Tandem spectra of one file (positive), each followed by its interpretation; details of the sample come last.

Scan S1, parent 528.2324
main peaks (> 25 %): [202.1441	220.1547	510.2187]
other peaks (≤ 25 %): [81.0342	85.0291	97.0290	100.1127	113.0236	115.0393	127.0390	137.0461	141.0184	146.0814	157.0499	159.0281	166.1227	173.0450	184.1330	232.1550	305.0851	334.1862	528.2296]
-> C21H38NO14+; most likely C21H37NO14 as [M+H]+. No structure assigned. RT = 41 s.
Peak formulas, by exact mass: m/z 85.0291 C4H5O2+ | m/z 97.0290 C5H5O2+ | m/z 115.0393 C5H7O3+ | m/z 141.0184 C6H5O4+ | m/z 146.0814 C6H12NO3+ | m/z 157.0499 C7H9O4+ | m/z 166.1227 C10H16NO+ | m/z 184.1330 C10H18NO2+ | m/z 202.1441 C10H20NO3+ | m/z 220.1547 C10H22NO4+ | m/z 334.1862 C15H28NO7+ | m/z 510.2187 C21H36NO13+ (H2O lost) | m/z 528.2296 C21H38NO14+ precursor

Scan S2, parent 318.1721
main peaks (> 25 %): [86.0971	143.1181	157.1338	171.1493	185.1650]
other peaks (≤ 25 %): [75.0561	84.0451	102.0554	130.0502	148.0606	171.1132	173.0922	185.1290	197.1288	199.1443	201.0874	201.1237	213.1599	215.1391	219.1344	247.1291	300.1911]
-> By mass alone: 86.0971 C5H12N+. RT = 46 s

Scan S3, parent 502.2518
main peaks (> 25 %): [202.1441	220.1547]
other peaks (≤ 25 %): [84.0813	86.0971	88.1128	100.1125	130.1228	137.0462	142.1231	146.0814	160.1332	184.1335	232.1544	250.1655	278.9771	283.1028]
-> By mass alone: 146.0814 C6H12NO3+. RT = 49 s

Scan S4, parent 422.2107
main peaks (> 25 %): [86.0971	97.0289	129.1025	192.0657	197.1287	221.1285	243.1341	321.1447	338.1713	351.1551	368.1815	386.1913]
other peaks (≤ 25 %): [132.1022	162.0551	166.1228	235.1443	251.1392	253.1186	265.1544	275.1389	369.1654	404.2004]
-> Losses from the precursor: H2O to 404.2004, 2 H2O to 386.1913. By mass alone: 132.1022 C6H14NO2+, 129.1025 C6H13N2O+, 97.0289 C5H5O2+, 86.0971 C5H12N+. RT = 52 s

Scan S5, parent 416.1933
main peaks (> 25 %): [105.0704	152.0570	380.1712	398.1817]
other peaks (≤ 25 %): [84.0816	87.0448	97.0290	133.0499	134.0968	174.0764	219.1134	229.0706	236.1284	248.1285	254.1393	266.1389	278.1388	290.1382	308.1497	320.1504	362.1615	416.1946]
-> Losses from the precursor: 3 H2O to 362.1615. By mass alone: 134.0968 C9H12N+, 133.0499 C5H9O4+, 105.0704 C8H9+, 97.0290 C5H5O2+, 87.0448 C4H7O2+. RT = 52 s

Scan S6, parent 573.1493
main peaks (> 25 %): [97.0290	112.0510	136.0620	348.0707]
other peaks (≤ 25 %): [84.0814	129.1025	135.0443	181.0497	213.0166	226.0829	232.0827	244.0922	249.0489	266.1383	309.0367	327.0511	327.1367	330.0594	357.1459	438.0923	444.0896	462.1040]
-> Tentatively Nc1ccn(C2OC(CO)C(O)C2OP(=O)(O)OCC2OC(n3cnc4c(N)ncnc43)C(O)C2O)c(=O)n1 or a related isomer (C19H25N8O11P, [M+H]+). Class: Pyrimidine nucleotides. RT = 66 s.
Peak formulas, by exact mass: m/z 97.0290 C5H5O2+ | m/z 112.0510 C4H6N3O+ | m/z 136.0620 C5H6N5+ | m/z 226.0829 C9H12N3O4+ | m/z 462.1040 C15H21N5O10P+
Candidates for C19H25N8O11P [M+H]+, with the chance of each: Nc1ccn(C2OC(COP(=O)(O)OC3C(CO)OC(n4cnc5c(N)ncnc54)C3O)C(O)C2O)c(=O)n1 (0.30) | Nc1ccn(C2OC(CO)C(O)C2OP(=O)(O)OCC2OC(n3cnc4c(N)ncnc43)C(O)C2O)c(=O)n1 (0.14) | CpA, Nc1ccn(C2OC(CO)C(OP(=O)(O)OCC3OC(n4cnc5c(N)ncnc54)C(O)C3O)C2O)c(=O)n1 (0.12) | Nc1ccn(C2OC(COP(=O)(O)OC3C(O)C(CO)OC3n3cnc4c(N)ncnc43)C(O)C2O)c(=O)n1 (0.07) | other (0.37)

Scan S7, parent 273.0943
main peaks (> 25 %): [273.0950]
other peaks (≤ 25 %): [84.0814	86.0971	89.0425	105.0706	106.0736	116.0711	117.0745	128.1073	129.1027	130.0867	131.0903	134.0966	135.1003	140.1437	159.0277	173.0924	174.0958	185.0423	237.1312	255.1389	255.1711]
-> By mass alone: 130.0867 C6H12NO2+, 116.0711 C5H10NO2+, 105.0706 C8H9+. RT = 74 s

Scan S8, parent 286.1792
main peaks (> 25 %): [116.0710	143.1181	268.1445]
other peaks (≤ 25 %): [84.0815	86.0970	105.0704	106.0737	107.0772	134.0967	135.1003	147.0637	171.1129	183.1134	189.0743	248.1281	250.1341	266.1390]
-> By mass alone: 116.0710 C5H10NO2+, 105.0704 C8H9+. RT = 83 s

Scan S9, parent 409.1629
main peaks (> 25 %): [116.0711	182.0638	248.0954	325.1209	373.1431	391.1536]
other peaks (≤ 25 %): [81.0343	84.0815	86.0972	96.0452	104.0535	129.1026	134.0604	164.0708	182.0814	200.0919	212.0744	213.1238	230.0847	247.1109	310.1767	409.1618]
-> Losses from the precursor: H2O to 391.1536, 2 H2O to 373.1431, C6H10O5 to 247.1109. By mass alone: 129.1026 C6H13N2O+, 116.0711 C5H10NO2+, 96.0452 C5H6NO+, 86.0972 C5H12N+, 84.0815 C5H10N+, 81.0343 C5H5O+. Candidate ion formulas, none certain: C16H29N2O8S+ (97% of fragment height). RT = 89 s

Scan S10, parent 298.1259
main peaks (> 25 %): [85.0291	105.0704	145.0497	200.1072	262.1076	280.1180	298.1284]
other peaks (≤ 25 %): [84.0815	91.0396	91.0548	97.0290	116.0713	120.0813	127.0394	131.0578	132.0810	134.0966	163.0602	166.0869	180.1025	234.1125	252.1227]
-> C14H20NO6+; most likely C14H19NO6 as [M+H]+. No structure assigned. RT = 103 s.
Peak formulas, by exact mass: m/z 84.0815 C5H10N+ | m/z 85.0291 C4H5O2+ | m/z 91.0396 C3H7O3+ | m/z 91.0548 C7H7+ | m/z 97.0290 C5H5O2+ | m/z 105.0704 C8H9+ | m/z 116.0713 C5H10NO2+ | m/z 120.0813 C8H10N+ | m/z 127.0394 C6H7O3+ | m/z 132.0810 C9H10N+ | m/z 134.0966 C9H12N+ | m/z 145.0497 C6H9O4+ | m/z 163.0602 C6H11O5+ | m/z 166.0869 C9H12NO2+ | m/z 180.1025 C10H14NO2+ | m/z 200.1072 C13H14NO+ (CH6O5 lost) | m/z 234.1125 C13H16NO3+ (CH2O2 + H2O lost) | m/z 262.1076 C14H16NO4+ (2 H2O lost) | m/z 280.1180 C14H18NO5+ (H2O lost) | m/z 298.1284 C14H20NO6+ precursor

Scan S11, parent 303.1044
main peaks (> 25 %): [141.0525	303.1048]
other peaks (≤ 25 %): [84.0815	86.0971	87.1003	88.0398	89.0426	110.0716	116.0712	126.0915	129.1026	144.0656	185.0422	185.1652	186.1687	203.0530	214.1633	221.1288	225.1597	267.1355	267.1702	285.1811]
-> Losses from the precursor: C6H10O5 to 141.0525. By mass alone: 110.0716 C5H8N3+, 88.0398 C3H6NO2+, 86.0971 C5H12N+, 84.0815 C5H10N+. RT = 106 s

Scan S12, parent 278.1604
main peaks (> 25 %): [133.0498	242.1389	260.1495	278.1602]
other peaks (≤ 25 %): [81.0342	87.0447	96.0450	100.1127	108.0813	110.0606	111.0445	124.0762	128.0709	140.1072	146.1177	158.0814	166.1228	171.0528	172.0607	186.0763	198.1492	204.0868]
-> Tentative composition C12H24NO6+. RT = 128 s.
Peak formulas, by exact mass: m/z 81.0342 C5H5O+ | m/z 100.1127 C6H14N+ | m/z 111.0445 C6H7O2+ | m/z 133.0498 C5H9O4+ | m/z 166.1228 C10H16NO+ | m/z 204.0868 C8H14NO5+ (C4H10O lost) | m/z 242.1389 C12H20NO4+ (2 H2O lost) | m/z 260.1495 C12H22NO5+ (H2O lost) | m/z 278.1602 C12H24NO6+ precursor

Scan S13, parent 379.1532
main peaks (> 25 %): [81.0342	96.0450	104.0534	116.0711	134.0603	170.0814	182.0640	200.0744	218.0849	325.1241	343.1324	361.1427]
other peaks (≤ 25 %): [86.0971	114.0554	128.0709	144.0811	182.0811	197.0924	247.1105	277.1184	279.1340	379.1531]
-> Losses from the precursor: H2O to 361.1427, 2 H2O to 343.1324, C5H8O4 to 247.1105. Candidate ion formulas, none certain: C15H27N2O7S+ (90% of fragment height). If right, neutral C15H26N2O7S, [M+H]+. Assuming C15H27N2O7S+: fragments: 361.1427 C15H25N2O6S+, 343.1324 C15H23N2O5S+, 279.1340 C14H19N2O4+, 277.1184 C14H17N2O4+, 218.0849 C9H16NO3S+, 200.0744 C9H14NO2S+, 197.0924 C9H13N2O3+, 182.0811 C9H12NO3+, 182.0640 C9H12NOS+, 170.0814 C8H12NO3+, 144.0811 C10H10N+, 134.0603 C8H8NO+, 128.0709 C6H10NO2+, 116.0711 C5H10NO2+, 114.0554 C5H8NO2+, 104.0534 C4H10NS+, 96.0450 C5H6NO+, 86.0971 C5H12N+, 81.0342 C5H5O+. RT = 136 s

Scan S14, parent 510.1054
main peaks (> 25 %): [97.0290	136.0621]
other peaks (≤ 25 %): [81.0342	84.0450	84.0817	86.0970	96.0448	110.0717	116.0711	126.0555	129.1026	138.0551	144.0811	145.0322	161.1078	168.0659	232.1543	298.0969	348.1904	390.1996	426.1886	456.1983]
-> C16H25N5O10PS+; most likely C16H24N5O10PS as [M+H]+. No structure assigned. Class: Purine nucleotides. RT = 140 s.
Peak formulas, by exact mass: m/z 86.0970 C5H12N+ | m/z 97.0290 C5H5O2+ | m/z 116.0711 C5H10NO2+ | m/z 136.0621 C5H6N5+ | m/z 144.0811 C10H10N+ | m/z 145.0322 C6H9O2S+
Candidates for C16H24N5O10PS [M+H]+, with the chance of each: CSCC1OC(n2cnc3c(=N)n(C4OC(COP(=O)(O)O)C(O)C4O)cnc32)C(O)C1O (in silico) (0.11) | other (0.89)

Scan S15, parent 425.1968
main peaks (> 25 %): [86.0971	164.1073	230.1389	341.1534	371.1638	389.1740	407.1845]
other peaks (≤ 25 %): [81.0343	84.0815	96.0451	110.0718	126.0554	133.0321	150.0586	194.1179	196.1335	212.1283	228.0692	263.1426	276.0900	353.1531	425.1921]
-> Tentative composition C17H33N2O8S+. RT = 147 s.
Peak formulas, by exact mass: m/z 81.0343 C5H5O+ | m/z 84.0815 C5H10N+ | m/z 86.0971 C5H12N+ | m/z 96.0451 C5H6NO+ | m/z 126.0554 C6H8NO2+ | m/z 133.0321 C5H9O2S+ | m/z 150.0586 C5H12NO2S+ | m/z 164.1073 C10H14NO+ | m/z 194.1179 C11H16NO2+ | m/z 196.1335 C11H18NO2+ | m/z 212.1283 C11H18NO3+ | m/z 228.0692 C10H14NO3S+ | m/z 230.1389 C11H20NO4+ | m/z 263.1426 C11H23N2O3S+ | m/z 276.0900 C11H18NO5S+ | m/z 341.1534 C16H25N2O4S+ (CH8O4 lost) | m/z 353.1531 C17H25N2O4S+ (H8O4 lost) | m/z 371.1638 C17H27N2O5S+ (3 H2O lost) | m/z 389.1740 C17H29N2O6S+ (2 H2O lost) | m/z 407.1845 C17H31N2O7S+ (H2O lost) | m/z 425.1921 C17H33N2O8S+ precursor

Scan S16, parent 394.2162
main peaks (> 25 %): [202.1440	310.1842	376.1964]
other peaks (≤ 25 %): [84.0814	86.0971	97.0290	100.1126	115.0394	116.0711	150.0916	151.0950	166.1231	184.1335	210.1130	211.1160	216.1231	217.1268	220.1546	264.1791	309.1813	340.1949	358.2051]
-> By mass alone: 150.0916 C9H12NO+, 115.0394 C5H7O3+, 97.0290 C5H5O2+. RT = 149 s

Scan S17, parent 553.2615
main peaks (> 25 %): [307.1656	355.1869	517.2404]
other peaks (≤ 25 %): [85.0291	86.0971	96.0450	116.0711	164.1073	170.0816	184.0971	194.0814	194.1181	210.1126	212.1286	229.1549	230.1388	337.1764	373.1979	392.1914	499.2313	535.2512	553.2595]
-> Losses from the precursor: 2 H2O to 517.2404, C6H12O6 to 373.1979, C12H20O10 to 229.1549. By mass alone: 164.1073 C10H14NO+, 116.0711 C5H10NO2+, 86.0971 C5H12N+. RT = 149 s

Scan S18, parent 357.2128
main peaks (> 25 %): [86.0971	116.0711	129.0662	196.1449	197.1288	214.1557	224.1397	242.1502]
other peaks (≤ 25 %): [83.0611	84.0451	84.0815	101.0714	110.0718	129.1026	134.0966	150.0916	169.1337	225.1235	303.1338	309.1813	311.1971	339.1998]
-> Candidate ion formulas, none certain: C16H29N4O5+ (93% of fragment height). If right, neutral C16H28N4O5, [M+H]+. Assuming C16H29N4O5+: main product ions: 242.1502 C11H20N3O3+, 225.1235 C11H17N2O3+, 224.1397 C11H18N3O2+, 214.1557 C10H20N3O2+, 197.1288 C10H17N2O2+, 196.1449 C10H18N3O+, 169.1337 C9H17N2O+, 150.0916 C9H12NO+, 134.0966 C9H12N+, 129.1026 C6H13N2O+, 129.0662 C5H9N2O2+, 116.0711 C5H10NO2+, 110.0718 C5H8N3+, 101.0714 C4H9N2O+, 86.0971 C5H12N+, 84.0815 C5H10N+, 84.0451 C4H6NO+, 83.0611 C4H7N2+. RT = 155 s

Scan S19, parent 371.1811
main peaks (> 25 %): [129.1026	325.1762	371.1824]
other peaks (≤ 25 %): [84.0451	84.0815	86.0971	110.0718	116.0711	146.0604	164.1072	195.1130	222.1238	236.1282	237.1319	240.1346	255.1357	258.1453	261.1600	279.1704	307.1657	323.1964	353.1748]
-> Losses from the precursor: CH2O2 to 325.1762, CH2O2 + H2O to 307.1657. By mass alone: 164.1072 C10H14NO+, 129.1026 C6H13N2O+, 116.0711 C5H10NO2+, 86.0971 C5H12N+, 84.0815 C5H10N+, 84.0451 C4H6NO+. RT = 168 s

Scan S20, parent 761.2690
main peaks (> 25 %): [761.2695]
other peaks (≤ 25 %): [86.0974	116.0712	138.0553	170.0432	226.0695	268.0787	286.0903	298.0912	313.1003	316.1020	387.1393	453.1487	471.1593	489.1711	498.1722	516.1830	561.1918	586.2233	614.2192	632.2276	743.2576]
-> C29H46N4NaO18+; most likely C29H46N4O18 as [M+Na]+. No structure assigned. This ion alone may not settle the call. RT = 175 s.
Peak formulas, by exact mass: m/z 86.0974 C5H12N+ | m/z 116.0712 C5H10NO2+ | m/z 138.0553 C7H8NO2+ | m/z 170.0432 C5H9NNaO4+ | m/z 226.0695 C8H13NNaO5+ | m/z 286.0903 C10H17NNaO7+ | m/z 298.0912 C11H17NNaO7+ | m/z 632.2276 C24H39N3NaO15+ | m/z 761.2695 C29H46N4NaO18+ precursor

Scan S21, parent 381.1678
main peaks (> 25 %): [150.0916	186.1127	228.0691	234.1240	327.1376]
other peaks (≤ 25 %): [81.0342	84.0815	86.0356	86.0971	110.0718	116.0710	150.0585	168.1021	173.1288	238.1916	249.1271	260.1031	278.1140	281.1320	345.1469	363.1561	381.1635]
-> Losses from the precursor: 3 H2O to 327.1376. By mass alone: 150.0916 C9H12NO+, 116.0710 C5H10NO2+, 86.0971 C5H12N+, 84.0815 C5H10N+, 81.0342 C5H5O+. RT = 180 s

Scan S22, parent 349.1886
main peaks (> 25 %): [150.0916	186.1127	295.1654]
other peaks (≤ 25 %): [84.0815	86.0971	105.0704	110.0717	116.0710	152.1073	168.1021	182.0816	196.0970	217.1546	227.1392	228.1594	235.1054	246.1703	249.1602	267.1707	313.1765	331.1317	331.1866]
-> By mass alone: 152.1073 C9H14NO+, 150.0916 C9H12NO+, 105.0704 C8H9+, 86.0971 C5H12N+, 84.0815 C5H10N+. RT = 188 s

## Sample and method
Organism or sample type: Mus musculus
Acquired on: Q Exactive
Study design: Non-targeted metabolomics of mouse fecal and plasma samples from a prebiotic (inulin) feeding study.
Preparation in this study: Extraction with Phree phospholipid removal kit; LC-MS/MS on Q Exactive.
Material: feces
Treatment: inulin prebiotic
Extract: Phree phospholipid removal kit
Study: Plasma and Fecal Samples
Accession: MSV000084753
